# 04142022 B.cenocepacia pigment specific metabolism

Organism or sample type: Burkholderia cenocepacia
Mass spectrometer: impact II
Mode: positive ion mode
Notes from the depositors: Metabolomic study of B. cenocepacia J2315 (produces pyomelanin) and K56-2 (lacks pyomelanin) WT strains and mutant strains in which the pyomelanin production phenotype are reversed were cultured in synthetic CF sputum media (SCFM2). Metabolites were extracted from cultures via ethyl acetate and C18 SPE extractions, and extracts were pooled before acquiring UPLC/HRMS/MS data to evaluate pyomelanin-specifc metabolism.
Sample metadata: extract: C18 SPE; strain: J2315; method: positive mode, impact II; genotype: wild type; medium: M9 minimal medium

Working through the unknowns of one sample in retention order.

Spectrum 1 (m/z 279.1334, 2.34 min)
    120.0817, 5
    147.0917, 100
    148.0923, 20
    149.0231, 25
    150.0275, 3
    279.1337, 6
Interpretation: [M+H]+ of C14H18N2O4, probably alpha-ribazole, Cc1cc2ncn(C3OC(CO)C(O)C3O)c2cc1C.
Annotated peaks: 120.0817 C8H10N+; 147.0917 C9H11N2+; 149.0231 C8H5O3+; 279.1337 C14H19N2O4+ (precursor)
Candidates for C14H18N2O4 [M+H]+, with the chance of each: alpha-ribazole, Cc1cc2ncn(C3OC(CO)C(O)C3O)c2cc1C (0.80); none of these (0.20)

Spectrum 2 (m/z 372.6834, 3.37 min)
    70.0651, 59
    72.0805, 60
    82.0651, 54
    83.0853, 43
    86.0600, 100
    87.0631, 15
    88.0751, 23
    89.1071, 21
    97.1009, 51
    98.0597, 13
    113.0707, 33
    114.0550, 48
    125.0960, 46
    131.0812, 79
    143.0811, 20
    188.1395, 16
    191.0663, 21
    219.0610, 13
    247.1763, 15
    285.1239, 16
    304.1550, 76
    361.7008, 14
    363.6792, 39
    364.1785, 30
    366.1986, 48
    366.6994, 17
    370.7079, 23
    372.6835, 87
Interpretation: By mass alone: 143.0811 C6H11N2O2+, 131.0812 C5H11N2O2+, 114.0550 C5H8NO2+, 113.0707 C5H9N2O+, 97.1009 C7H13+, 89.1071 C4H13N2+, 88.0751 C4H10NO+, 86.0600 C4H8NO+, 83.0853 C6H11+, 82.0651 C5H8N+, 72.0805 C4H10N+, 70.0651 C4H8N+.

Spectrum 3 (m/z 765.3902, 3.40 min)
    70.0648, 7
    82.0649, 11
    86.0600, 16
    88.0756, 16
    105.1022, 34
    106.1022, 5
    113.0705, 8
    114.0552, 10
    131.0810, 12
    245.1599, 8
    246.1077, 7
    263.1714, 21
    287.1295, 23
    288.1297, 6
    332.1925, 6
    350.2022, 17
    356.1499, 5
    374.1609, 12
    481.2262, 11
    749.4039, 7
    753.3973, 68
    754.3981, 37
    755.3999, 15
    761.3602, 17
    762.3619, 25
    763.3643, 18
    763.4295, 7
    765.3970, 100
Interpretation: By mass alone: 131.0810 C5H11N2O2+, 114.0552 C5H8NO2+, 113.0705 C5H9N2O+, 105.1022 C4H13N2O+, 88.0756 C4H10NO+, 86.0600 C4H8NO+, 82.0649 C5H8N+, 70.0648 C4H8N+.

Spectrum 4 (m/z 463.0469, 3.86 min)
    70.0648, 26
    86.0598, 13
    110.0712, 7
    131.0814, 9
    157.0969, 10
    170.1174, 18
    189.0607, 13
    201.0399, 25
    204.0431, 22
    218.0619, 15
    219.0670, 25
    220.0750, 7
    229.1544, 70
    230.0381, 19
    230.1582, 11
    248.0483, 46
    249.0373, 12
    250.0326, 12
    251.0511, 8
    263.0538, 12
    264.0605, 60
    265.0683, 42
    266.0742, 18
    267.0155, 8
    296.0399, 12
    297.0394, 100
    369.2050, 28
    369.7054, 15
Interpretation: By mass alone: 131.0814 C5H11N2O2+, 110.0712 C5H8N3+, 86.0598 C4H8NO+, 70.0648 C4H8N+.

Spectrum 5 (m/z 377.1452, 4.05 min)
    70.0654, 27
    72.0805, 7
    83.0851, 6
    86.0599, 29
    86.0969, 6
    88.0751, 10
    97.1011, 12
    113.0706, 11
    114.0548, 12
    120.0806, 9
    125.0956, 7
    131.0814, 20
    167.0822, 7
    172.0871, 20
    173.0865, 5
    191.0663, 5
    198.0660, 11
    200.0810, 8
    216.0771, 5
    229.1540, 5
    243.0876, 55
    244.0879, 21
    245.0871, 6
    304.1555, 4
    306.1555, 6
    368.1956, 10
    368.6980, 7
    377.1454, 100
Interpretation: [M+H]+ of C17H20N4O6; best candidate, uncertain: Riboflavin, Cc1cc2nc3c(=O)[nH]c(=O)nc-3n(CC(O)C(O)C(O)CO)c2cc1C. Class: Pteridines and derivatives.
Annotated peaks: 70.0654 C4H8N+; 72.0805 C4H10N+; 83.0851 C6H11+; 86.0599 C4H8NO+; 86.0969 C5H12N+; 88.0751 C4H10NO+; 97.1011 C7H13+; 113.0706 C5H9N2O+; 114.0548 C5H8NO2+; 120.0806 C8H10N+; 125.0956 C8H13O+; 131.0814 C5H11N2O2+; 167.0822 C8H11N2O2+; 172.0871 C10H10N3+; 191.0663 C6H11N2O5+; 198.0660 C11H8N3O+; 216.0771 C11H10N3O2+; 244.0879 C16H10N3+; 245.0871 C8H13N4O5+; 377.1454 C17H21N4O6+ (precursor)
Candidates for C17H20N4O6 [M+H]+, with the chance of each: Riboflavin, Cc1cc2nc3c(=O)[nH]c(=O)nc-3n(CC(O)C(O)C(O)CO)c2cc1C (0.63); Cc1cc2nc(-c3nnco3)c(=O)n(CC(O)C(O)C(O)CO)c2cc1C (0.12); Cc1cc2nc3[nH]c(=O)n(CC(O)C(O)C(O)CO)c(=O)c3nc2cc1C (0.06); Cc1cccc2c1nc1c(=O)n(C)c(=O)nc-1n2CC(O)C(O)C(O)CO (0.05); Cc1ccc2c(nc3c(=O)[nH]c(=O)nc-3n2CC(O)C(O)C(O)CO)c1C (0.03); none of these (0.11)

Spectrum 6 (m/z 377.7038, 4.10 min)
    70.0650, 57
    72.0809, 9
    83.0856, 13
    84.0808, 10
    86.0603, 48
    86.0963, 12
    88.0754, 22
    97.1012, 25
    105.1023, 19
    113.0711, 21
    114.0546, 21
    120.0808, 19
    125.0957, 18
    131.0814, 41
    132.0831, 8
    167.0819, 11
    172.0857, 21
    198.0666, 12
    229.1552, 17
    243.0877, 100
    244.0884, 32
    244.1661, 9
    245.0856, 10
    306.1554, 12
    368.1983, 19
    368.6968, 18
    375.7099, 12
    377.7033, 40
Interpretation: By mass alone: 167.0819 C8H11N2O2+, 131.0814 C5H11N2O2+, 120.0808 C8H10N+, 114.0546 C5H8NO2+, 113.0711 C5H9N2O+, 105.1023 C4H13N2O+, 97.1012 C7H13+, 88.0754 C4H10NO+, 86.0963 C5H12N+, 86.0603 C4H8NO+, 84.0808 C5H10N+, 83.0856 C6H11+, 72.0809 C4H10N+, 70.0650 C4H8N+.

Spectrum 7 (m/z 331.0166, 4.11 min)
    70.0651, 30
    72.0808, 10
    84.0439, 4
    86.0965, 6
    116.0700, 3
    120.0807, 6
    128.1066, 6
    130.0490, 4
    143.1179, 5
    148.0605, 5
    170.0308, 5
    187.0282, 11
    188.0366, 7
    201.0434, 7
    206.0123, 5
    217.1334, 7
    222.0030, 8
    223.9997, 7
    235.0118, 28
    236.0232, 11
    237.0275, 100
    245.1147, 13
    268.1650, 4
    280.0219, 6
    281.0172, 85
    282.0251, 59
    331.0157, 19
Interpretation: By mass alone: 120.0807 C8H10N+, 86.0965 C5H12N+, 72.0808 C4H10N+, 70.0651 C4H8N+. Formula candidates: C10H11N4O5S2+ (76% of fragment height).

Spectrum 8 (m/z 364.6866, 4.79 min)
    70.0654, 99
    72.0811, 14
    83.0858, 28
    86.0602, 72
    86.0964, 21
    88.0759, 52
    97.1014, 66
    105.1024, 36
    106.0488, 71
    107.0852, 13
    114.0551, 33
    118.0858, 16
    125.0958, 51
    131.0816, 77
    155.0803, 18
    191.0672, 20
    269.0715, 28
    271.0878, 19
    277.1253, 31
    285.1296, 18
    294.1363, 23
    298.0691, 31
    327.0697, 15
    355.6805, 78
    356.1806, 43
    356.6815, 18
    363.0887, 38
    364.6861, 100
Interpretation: By mass alone: 131.0816 C5H11N2O2+, 118.0858 C5H12NO2+, 114.0551 C5H8NO2+, 107.0852 C8H11+, 105.1024 C4H13N2O+, 97.1014 C7H13+, 88.0759 C4H10NO+, 86.0964 C5H12N+, 86.0602 C4H8NO+, 83.0858 C6H11+, 72.0811 C4H10N+, 70.0654 C4H8N+.
